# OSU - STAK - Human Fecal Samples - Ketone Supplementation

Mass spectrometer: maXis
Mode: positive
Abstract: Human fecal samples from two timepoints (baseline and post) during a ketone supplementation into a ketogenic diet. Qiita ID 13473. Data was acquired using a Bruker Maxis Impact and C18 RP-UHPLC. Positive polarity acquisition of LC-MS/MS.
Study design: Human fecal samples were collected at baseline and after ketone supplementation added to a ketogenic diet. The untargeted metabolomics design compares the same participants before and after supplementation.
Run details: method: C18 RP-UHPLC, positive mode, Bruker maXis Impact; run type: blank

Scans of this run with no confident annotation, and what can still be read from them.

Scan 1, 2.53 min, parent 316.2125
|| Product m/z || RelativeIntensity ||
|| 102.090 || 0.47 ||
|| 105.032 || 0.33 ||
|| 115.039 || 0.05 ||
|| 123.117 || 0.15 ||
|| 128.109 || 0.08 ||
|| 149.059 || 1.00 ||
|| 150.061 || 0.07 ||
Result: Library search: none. No confident formula. Small ions: 123.117 C9H15+, 115.039 C5H7O3+.

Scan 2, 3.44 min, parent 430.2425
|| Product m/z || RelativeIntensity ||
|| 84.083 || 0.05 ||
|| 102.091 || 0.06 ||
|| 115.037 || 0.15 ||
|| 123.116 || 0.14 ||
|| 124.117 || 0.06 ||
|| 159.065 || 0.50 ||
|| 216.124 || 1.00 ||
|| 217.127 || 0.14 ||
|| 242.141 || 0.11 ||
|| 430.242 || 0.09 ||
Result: Likely COC(=O)CCC(=O)OCCN1C(C)(C)CC(OC(=O)CCC(=O)OC)CC1(C)C (C21H35NO8, [M+H]+). Class: Carboxylic acids and derivatives. Estimated probability 0.78.
Possible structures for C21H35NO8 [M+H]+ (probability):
  0.78 COC(=O)CCC(=O)OCCN1C(C)(C)CC(OC(=O)CCC(=O)OC)CC1(C)C
  0.22 something else
Peak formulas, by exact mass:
  430.242 C21H36NO8+ precursor
  216.124 C10H18NO4+
  159.065 C7H11O4+
  123.116 C9H15+
  115.037 C5H7O3+
  102.091 C5H12NO+

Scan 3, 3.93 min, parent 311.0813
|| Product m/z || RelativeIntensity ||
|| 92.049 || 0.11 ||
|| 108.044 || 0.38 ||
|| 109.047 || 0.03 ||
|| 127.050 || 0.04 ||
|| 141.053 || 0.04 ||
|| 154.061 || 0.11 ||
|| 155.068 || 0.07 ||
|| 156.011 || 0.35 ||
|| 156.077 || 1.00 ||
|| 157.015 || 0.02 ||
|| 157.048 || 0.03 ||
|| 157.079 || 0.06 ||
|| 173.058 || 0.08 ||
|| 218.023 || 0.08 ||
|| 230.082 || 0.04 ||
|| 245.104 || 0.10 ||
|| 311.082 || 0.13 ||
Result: Likely Sulfadimethoxine, COc1cc(NS(=O)(=O)c2ccc(N)cc2)nc(OC)n1 (C12H14N4O4S, [M+H]+). Class: Benzene and substituted derivatives. Estimated probability 0.79.
Possible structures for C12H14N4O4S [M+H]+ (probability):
  0.79 Sulfadimethoxine, COc1cc(NS(=O)(=O)c2ccc(N)cc2)nc(OC)n1
  0.09 sulphamoprine, COc1cc(OC)nc(NS(=O)(=O)c2ccc(N)cc2)n1
  0.05 Sulfadoxine, COc1ncnc(NS(=O)(=O)c2ccc(N)cc2)c1OC
  0.07 something else
Peak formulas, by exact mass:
  311.082 C12H15N4O4S+ precursor
  245.104 C12H13N4O2+ (loss of H2O2S)
  218.023 C6H8N3O4S+ (loss of C6H7N)
  156.077 C6H10N3O2+ (loss of C6H5NO2S)
  156.011 C6H6NO2S+ (loss of C6H9N3O2)
  154.061 C6H8N3O2+ (loss of C6H7NO2S)
  127.050 C5H7N2O2+ (loss of C7H8N2O2S)
  108.044 C6H6NO+
  92.049 C6H6N+

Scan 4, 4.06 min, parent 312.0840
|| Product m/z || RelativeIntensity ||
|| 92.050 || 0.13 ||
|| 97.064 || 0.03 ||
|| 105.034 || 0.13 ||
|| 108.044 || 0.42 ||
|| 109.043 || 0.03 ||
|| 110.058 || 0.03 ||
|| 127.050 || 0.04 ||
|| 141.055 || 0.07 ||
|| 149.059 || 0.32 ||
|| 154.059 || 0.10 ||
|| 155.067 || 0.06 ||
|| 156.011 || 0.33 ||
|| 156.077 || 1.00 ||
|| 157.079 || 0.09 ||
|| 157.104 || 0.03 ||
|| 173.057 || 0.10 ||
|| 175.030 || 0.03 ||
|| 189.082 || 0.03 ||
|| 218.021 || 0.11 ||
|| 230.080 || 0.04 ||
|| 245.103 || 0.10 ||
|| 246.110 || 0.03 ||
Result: Tentatively Sulfadimethoxine, COc1cc(NS(=O)(=O)c2ccc(N)cc2)nc(OC)n1 (C12H14N4O4S, [M+H]+). What was isolated is the M+1 isotope of that ion. Estimated probability 0.53.

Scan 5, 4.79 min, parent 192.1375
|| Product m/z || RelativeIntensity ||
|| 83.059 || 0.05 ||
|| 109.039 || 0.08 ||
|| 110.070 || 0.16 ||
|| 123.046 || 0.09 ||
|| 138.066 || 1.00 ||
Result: Tentative composition C12H18NO+. Some main peaks are unassigned, so the spectrum may be mixed.

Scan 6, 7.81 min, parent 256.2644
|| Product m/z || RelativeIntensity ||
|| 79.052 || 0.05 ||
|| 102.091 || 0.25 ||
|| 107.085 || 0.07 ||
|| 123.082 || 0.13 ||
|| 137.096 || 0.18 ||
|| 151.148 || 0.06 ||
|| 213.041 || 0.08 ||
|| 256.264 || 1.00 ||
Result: Ion formula C16H34NO+; adduct and structure open. A better scan would help confirm this.

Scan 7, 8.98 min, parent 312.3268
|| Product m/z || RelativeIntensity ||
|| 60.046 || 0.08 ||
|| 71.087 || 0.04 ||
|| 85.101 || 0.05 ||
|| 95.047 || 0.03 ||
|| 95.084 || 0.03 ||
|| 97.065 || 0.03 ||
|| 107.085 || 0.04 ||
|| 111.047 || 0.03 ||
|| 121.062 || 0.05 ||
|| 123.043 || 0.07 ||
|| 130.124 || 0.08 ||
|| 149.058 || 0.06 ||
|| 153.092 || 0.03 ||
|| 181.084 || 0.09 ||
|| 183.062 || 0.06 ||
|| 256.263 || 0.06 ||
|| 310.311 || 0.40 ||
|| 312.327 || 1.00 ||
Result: Likely formula C20H41NO ([M+H]+, ion C20H42NO+).

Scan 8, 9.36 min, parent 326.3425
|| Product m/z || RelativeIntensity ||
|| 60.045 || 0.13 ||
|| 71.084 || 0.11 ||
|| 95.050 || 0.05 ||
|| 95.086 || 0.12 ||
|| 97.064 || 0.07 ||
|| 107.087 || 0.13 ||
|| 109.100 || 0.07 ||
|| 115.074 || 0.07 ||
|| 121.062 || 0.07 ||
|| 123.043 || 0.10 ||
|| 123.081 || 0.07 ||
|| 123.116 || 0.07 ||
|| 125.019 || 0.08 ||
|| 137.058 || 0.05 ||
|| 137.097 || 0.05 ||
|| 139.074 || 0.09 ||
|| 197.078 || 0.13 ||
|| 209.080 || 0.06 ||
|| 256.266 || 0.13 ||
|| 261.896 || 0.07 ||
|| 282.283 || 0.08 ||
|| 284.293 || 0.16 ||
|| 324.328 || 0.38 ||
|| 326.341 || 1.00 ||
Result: Tentative composition C21H44NO+. A better scan would help confirm this.

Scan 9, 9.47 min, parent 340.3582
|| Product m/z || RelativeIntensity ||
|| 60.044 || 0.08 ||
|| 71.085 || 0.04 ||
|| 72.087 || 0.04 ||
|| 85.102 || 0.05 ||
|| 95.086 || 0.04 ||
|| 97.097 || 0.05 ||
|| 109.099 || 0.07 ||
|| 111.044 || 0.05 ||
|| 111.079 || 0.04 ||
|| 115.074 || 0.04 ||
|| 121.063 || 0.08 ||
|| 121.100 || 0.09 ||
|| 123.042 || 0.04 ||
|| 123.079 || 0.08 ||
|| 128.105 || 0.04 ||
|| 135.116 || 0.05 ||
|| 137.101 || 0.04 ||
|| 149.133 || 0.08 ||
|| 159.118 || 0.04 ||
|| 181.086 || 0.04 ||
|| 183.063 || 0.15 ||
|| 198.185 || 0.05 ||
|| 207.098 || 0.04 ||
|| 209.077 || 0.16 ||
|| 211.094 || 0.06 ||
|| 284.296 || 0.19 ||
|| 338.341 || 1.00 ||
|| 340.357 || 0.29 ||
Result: Likely formula C22H45NO ([M+H]+, ion C22H46NO+).

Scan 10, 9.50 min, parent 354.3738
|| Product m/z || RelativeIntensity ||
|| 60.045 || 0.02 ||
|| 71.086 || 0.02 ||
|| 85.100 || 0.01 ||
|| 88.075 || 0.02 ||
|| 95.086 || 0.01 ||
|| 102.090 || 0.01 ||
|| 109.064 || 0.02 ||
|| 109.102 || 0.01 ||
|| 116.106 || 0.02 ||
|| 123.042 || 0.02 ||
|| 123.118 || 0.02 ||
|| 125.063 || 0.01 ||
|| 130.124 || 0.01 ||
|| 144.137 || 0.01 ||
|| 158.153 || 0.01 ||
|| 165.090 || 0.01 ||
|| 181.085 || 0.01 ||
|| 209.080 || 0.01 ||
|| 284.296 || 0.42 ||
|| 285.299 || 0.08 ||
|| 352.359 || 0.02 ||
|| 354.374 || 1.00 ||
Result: Likely formula C23H47NO ([M+H]+, ion C23H48NO+). Class: Fatty Acyls. Estimated probability 0.96.
Possible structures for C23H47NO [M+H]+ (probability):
  0.30 amylamine-C18:0, CCCCCCCCCCCCCCCCCC(=O)NCCCCC
  0.14 N-(3-methylbutyl)octadecanamide, CCCCCCCCCCCCCCCCCC(=O)NCCC(C)C
  0.05 CCCCCNC(=O)CCCCCCCCCCCCCCC(C)C (in silico)
  0.04 CCCCCCCCCCCCCCCCCC(=O)NCC(C)CC (in silico)
  0.47 something else
Peak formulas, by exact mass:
  354.374 C23H48NO+ precursor
  284.296 C18H38NO+ (loss of C5H10)
  116.106 C6H14NO+
  88.075 C4H10NO+

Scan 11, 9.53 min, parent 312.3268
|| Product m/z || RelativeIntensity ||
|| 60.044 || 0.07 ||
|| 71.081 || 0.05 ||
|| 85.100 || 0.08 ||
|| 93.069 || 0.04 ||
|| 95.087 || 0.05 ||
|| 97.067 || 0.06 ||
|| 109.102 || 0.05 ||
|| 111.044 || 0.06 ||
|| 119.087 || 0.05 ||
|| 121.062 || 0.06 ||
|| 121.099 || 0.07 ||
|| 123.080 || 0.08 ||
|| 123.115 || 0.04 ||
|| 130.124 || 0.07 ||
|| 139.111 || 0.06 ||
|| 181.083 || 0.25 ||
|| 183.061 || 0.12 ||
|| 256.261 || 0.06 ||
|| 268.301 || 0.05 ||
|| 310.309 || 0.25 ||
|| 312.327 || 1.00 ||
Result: Likely formula C20H41NO ([M+H]+, ion C20H42NO+).

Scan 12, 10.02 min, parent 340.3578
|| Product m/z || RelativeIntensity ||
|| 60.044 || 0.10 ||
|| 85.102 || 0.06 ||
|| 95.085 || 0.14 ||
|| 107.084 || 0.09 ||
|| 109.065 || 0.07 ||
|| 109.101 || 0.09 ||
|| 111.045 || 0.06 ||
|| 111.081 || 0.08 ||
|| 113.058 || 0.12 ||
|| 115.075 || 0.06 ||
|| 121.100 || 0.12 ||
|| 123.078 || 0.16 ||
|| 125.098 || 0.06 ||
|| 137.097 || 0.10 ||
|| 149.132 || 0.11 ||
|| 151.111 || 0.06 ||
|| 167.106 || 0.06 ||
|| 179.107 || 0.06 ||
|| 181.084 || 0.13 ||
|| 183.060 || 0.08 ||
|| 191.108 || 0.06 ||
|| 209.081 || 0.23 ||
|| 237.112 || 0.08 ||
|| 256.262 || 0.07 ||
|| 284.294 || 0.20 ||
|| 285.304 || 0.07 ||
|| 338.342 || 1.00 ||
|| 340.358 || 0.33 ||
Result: Likely formula C22H45NO ([M+H]+, ion C22H46NO+).

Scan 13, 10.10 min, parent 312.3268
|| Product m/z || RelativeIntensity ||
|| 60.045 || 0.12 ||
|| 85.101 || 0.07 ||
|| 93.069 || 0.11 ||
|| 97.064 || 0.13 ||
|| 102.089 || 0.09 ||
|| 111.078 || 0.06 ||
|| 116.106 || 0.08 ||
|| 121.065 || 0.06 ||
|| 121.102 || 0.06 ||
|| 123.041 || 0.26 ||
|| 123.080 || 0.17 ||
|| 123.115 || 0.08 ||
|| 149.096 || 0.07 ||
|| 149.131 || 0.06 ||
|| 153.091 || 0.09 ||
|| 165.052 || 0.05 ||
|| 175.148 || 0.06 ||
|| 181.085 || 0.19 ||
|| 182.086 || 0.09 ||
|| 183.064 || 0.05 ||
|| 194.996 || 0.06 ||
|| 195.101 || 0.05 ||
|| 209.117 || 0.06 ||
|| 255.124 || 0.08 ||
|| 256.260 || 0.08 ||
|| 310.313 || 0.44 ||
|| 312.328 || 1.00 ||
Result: Tentative composition C20H42NO+. A better scan would help confirm this.

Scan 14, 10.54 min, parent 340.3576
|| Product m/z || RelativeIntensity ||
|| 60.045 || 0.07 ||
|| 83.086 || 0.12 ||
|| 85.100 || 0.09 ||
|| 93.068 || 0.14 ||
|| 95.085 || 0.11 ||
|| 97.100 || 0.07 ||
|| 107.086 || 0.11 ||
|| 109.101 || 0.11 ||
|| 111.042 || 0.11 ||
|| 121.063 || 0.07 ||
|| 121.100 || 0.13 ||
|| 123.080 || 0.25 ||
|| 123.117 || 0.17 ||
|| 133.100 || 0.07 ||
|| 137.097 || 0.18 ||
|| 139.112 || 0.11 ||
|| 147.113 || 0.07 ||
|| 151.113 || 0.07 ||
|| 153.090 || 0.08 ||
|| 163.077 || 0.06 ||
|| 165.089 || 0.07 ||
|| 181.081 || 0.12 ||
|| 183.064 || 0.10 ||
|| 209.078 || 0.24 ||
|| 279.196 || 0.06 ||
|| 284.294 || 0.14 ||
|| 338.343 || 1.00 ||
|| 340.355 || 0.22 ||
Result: Likely formula C22H45NO ([M+H]+, ion C22H46NO+).

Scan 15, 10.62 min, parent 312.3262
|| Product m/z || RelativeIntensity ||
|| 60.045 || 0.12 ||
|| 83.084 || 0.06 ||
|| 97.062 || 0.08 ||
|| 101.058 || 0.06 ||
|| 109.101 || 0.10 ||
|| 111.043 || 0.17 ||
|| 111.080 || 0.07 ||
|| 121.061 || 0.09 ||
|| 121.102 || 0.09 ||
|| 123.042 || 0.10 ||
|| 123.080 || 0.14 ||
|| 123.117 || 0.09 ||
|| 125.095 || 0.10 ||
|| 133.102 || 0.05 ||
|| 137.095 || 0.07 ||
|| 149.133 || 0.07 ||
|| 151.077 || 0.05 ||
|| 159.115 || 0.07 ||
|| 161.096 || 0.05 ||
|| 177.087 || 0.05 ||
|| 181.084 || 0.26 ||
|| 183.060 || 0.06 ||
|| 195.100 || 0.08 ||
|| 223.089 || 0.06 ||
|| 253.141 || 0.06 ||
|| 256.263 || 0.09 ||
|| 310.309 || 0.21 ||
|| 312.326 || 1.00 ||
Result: Tentative composition C20H42NO+. A better scan would help confirm this.

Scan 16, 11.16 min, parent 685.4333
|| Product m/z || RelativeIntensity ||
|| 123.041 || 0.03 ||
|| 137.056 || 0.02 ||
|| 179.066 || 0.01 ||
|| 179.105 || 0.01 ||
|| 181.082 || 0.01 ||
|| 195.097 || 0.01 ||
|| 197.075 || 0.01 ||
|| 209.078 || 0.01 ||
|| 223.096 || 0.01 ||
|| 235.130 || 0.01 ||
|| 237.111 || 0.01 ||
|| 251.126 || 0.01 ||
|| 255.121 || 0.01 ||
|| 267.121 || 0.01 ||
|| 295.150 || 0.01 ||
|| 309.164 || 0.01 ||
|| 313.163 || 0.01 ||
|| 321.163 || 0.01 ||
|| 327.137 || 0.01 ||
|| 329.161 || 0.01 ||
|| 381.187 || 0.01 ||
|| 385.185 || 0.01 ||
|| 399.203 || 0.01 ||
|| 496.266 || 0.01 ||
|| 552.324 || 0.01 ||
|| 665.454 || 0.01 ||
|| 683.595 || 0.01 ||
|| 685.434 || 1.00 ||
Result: Tentative composition C42H63NaO4P+. Another ion of the same compound would help confirm this.

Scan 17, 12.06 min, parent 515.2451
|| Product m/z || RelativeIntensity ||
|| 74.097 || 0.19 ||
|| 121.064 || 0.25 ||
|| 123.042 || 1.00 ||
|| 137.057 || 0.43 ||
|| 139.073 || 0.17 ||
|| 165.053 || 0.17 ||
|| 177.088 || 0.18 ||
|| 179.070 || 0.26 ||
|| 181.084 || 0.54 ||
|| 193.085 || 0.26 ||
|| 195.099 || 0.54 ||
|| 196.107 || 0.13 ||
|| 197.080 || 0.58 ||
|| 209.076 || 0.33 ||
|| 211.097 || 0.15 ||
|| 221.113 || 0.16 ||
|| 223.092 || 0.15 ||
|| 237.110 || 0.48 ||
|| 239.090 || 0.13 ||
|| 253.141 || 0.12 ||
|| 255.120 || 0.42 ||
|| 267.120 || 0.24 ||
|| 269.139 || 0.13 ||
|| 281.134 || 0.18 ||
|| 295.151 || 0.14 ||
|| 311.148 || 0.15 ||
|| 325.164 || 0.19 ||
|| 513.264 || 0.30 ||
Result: Tentative composition C21H35N6O9+. This spectrum alone may not be enough to confirm it. Estimated probability 0.55.
Peak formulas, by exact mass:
  196.107 C9H14N3O2+
  179.070 C10H11O3+
  177.088 C7H9N6+
  121.064 C8H9O+
  74.097 C4H12N+

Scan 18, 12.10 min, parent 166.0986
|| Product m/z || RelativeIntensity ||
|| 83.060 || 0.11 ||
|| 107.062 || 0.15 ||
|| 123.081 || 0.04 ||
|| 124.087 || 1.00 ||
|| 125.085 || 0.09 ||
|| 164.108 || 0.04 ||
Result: Likely formula C8H11N3O ([M+H]+, ion C8H12N3O+). Estimated probability 0.87.
Possible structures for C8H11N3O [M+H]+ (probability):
  0.09 N-(2,5-dimethylpyrimidin-4-yl)acetamide, CC(=O)Nc1nc(C)ncc1C (in silico)
  0.04 CC(=O)Nc1cnc(C)nc1C (in silico)
  0.04 CC(=O)Nc1nc(C)cnc1C (in silico)
  0.83 something else
Peak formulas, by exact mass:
  124.087 C6H10N3+ (loss of C2H2O)
  107.062 C6H7N2+ (loss of C2H5NO)
  83.060 C4H7N2+ (loss of C4H5NO)

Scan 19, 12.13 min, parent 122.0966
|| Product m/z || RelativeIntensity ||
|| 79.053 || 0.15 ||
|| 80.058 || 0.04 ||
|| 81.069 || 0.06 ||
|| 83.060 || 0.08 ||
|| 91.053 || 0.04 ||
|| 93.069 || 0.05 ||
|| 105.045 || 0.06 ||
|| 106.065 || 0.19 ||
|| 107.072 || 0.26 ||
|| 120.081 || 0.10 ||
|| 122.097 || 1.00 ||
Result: Likely formula C8H11N ([M+H]+, ion C8H12N+). Estimated probability 0.86.
Possible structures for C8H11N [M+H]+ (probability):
  0.21 2,4,6-Trimethylpyridine, Cc1cc(C)nc(C)c1
  0.04 3,5-Xylidine, Cc1cc(C)cc(N)c1
  0.03 2,3-Xylidine, Cc1cccc(N)c1C
  0.03 2,4-Dimethylaniline, Cc1ccc(N)c(C)c1
  0.69 something else
Peak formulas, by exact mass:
  122.097 C8H12N+ precursor
  106.065 C7H8N+ (loss of CH4)
  93.069 C7H9+ (loss of CH3N)
  91.053 C7H7+ (loss of CH5N)
  81.069 C6H9+ (loss of C2H3N)
  79.053 C6H7+ (loss of C2H5N)

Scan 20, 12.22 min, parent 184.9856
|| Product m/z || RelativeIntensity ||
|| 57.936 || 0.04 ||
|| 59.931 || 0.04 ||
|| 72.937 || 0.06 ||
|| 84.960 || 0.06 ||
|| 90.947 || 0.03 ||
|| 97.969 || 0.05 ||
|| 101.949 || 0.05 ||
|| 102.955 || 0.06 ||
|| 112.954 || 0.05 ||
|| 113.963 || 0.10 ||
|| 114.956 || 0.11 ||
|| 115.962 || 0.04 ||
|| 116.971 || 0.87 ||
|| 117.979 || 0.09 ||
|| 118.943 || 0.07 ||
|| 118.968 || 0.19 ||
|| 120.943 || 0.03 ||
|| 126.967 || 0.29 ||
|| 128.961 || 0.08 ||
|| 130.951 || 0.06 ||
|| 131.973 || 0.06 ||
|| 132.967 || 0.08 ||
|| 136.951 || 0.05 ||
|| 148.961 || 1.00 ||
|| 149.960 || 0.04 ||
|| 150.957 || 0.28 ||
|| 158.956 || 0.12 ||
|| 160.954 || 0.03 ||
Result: Likely inorganic or metal-containing ion. Estimated probability 0.80.
